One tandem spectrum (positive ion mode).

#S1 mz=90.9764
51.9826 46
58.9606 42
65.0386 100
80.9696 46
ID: Likely inorganic or metal-containing ion. Estimated probability 0.65. Observed at 8.9 min. Collision energy 60.

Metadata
Species: Quercus ilex
Mass spectrometer: Thermo Q Exactive Orbitrap
Study design: Holm oak seedlings from two populations were either kept well watered and uninoculated or exposed to combined stress (Phytophthora cinnamomi inoculation plus withheld water). Leaf metabolomes were compared on day 12 to find pathways tied to pathogen and drought response.
Method: positive mode
Treatment: control (watered, not inoculated)
Time: day 12
Material: leaf
Run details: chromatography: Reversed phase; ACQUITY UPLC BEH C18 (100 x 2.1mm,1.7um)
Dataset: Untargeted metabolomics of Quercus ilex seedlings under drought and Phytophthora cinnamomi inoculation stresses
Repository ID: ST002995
